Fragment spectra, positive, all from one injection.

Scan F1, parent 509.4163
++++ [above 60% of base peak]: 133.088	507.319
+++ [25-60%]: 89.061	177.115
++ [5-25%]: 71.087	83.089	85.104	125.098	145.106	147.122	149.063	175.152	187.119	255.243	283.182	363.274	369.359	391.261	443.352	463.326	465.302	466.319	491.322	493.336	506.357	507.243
Low-mass fragments fit 125.098 C8H13O+, 89.061 C4H9O2+, 71.087 C5H11+. Commonly read as 89.061 (polyethylene glycol unit), though other structures fit. tR 459 s.

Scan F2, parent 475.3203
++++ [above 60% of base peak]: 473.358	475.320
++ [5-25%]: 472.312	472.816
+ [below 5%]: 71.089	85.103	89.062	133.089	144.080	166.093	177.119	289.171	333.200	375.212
Ion formula probably C27H43N2O5+. The call may need more than this one scan. tR 427 s.

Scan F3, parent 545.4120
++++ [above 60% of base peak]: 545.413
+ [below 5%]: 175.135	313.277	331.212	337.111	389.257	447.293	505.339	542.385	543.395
Tentative formulas, best first: C30H57O8+, score 0.10. tR 471 s.

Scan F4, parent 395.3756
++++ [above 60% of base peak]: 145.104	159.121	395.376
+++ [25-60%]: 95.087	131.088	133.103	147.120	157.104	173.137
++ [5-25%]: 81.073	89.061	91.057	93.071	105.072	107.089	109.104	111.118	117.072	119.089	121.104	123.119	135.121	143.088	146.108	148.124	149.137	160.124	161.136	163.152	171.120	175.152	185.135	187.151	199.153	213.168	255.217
Low-mass fragments fit 111.118 C8H15+, 95.087 C7H11+, 93.071 C7H9+, 89.061 C4H9O2+. tR 463 s.

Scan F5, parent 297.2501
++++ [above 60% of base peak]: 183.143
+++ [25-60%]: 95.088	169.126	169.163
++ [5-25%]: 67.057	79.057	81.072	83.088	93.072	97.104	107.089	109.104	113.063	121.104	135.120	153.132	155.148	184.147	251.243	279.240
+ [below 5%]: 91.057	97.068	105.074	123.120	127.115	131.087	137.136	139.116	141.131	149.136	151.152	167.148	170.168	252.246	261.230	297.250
Precursor loses CH2O2 to 251.243. Low-mass fragments fit 93.072 C7H9+. tR 419 s.

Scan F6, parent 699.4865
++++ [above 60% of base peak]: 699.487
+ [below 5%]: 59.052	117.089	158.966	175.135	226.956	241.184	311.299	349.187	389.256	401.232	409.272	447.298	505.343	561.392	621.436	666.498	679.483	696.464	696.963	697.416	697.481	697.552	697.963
Precursor loses HF to 679.483, C6H6 to 621.436. tR 534 s.

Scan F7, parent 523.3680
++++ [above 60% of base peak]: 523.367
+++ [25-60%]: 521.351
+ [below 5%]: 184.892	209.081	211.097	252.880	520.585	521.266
Tentative formulas, best first: C30H51O7+, score 0.09. tR 512 s.

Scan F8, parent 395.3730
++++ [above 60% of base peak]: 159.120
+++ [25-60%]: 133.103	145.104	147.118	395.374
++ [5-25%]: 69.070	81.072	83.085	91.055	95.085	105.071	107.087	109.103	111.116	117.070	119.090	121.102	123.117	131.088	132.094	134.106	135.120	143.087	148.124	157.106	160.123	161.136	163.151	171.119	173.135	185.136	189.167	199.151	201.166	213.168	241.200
Low-mass fragments fit 123.117 C9H15+, 121.102 C9H13+, 111.116 C8H15+, 109.103 C8H13+, 107.087 C8H11+, 83.085 C6H11+, 69.070 C5H9+. tR 551 s.

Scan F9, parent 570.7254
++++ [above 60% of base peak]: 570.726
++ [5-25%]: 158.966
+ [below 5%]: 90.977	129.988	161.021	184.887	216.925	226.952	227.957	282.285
Reads as inorganic or metal-containing ion. tR 597 s.

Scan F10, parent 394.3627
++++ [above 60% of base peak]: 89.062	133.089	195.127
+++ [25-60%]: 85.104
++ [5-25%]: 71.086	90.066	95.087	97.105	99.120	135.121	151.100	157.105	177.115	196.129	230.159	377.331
Low-mass fragments fit 95.087 C7H11+, 89.062 C4H9O2+, 71.086 C5H11+. Commonly read as 89.062 (polyethylene glycol unit), though other structures fit. tR 448 s.

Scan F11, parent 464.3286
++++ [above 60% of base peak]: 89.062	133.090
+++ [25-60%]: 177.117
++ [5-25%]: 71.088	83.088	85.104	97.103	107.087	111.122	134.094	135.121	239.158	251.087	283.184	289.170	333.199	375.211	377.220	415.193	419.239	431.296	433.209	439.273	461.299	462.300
Low-mass fragments fit 107.087 C8H11+, 83.088 C6H11+. tR 430 s.

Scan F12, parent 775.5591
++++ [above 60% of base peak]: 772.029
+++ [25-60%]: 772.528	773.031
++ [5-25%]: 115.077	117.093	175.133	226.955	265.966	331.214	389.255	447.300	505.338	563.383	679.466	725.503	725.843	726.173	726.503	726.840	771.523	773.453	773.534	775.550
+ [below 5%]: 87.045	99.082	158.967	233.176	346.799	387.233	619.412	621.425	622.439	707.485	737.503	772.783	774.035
Low-mass fragments fit 117.093 C6H13O2+, 115.077 C6H11O2+. tR 579 s.

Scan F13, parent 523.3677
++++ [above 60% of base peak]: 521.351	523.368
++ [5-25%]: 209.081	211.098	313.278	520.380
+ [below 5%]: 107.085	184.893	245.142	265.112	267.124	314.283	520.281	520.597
Ion formula probably C28H52NaO7+. tR 510 s.

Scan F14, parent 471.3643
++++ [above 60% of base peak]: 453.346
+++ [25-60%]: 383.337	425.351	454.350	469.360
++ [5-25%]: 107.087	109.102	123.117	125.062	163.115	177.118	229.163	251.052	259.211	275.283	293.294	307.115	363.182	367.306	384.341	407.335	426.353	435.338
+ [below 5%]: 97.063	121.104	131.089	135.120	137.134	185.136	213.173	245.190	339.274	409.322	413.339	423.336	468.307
Low-mass fragments fit 125.062 C7H9O2+, 123.117 C9H15+, 109.102 C8H13+, 107.087 C8H11+. tR 468 s.

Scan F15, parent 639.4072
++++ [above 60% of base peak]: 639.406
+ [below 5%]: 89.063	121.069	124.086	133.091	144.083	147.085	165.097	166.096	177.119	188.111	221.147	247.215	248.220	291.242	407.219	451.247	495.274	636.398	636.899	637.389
Ion formula probably C33H60NaO10+. Another ion of the same compound would help confirm this. tR 413 s.

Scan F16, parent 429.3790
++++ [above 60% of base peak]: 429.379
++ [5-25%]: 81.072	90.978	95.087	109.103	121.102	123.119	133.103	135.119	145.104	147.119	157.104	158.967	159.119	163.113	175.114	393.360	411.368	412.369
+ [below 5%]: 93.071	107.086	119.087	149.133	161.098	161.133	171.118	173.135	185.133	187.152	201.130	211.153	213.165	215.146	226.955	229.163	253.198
Precursor loses H2O to 411.368, 2 H2O to 393.360. Low-mass fragments fit 149.133 C11H17+, 95.087 C7H11+, 93.071 C7H9+, 81.072 C6H9+. tR 564 s.

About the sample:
Organism: Homo sapiens
MS platform: impact
Material: Urine
Method: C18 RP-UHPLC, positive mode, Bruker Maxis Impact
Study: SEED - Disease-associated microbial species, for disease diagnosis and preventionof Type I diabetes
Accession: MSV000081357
